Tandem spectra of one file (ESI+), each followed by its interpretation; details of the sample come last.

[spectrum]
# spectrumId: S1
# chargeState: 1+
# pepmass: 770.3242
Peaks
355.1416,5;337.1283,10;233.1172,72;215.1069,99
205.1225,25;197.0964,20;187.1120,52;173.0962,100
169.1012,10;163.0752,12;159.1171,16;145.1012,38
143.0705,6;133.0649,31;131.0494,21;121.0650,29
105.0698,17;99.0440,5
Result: Fragments with one fitting formula: 169.1012 C13H13+, 159.1171 C12H15+, 145.1012 C11H13+, 143.0705 C7H11O3+, 121.0650 C8H9O+, 105.0698 C8H9+, 99.0440 C5H7O2+. Formula: undetermined. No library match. tR 3.3 min.

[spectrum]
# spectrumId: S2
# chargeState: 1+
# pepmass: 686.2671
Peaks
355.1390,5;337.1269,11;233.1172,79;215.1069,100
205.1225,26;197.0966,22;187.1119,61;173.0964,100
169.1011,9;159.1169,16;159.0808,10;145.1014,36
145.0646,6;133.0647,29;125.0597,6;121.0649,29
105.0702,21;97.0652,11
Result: Best ion formula, uncertain: C29H45NNaO16+. This ion alone may not settle the call. Estimated probability 0.52. tR 3.3 min.
Fragment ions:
- 97.0652 = C6H9O+
- 105.0702 = C8H9+
- 121.0649 = C8H9O+
- 125.0597 = C7H9O2+
- 133.0647 = C9H9O+
- 145.0646 = C10H9O+
- 145.1014 = C11H13+
- 159.0808 = C11H11O+
- 159.1169 = C12H15+
- 169.1011 = C13H13+
- 173.0964 = C12H13O+
- 187.1119 = C13H15O+
- 197.0966 = C14H13O+
- 205.1225 = C13H17O2+
- 215.1069 = C14H15O2+
- 233.1172 = C14H17O3+
- 337.1269 = C15H22NaO7+
- 355.1390 = C17H23O8+

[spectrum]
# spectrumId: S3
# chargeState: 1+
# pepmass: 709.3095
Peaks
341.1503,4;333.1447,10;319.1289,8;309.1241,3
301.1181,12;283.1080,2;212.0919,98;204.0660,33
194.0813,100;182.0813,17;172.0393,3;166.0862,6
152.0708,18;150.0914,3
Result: Fragments with one fitting formula: 152.0708 C8H10NO2+. Candidate ion formulas, none certain: C39H46N2NaO9+ (score 0.16, explains 98%). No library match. tR 3.3 min.

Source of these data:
Species: Cucumis melo
Instrument: q-exactive
Material: stem
Treatment: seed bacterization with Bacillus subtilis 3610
Time: 45 days plant
Data set: Bacterized plants 2 - control and 3610
Tags: Bacillus, melon
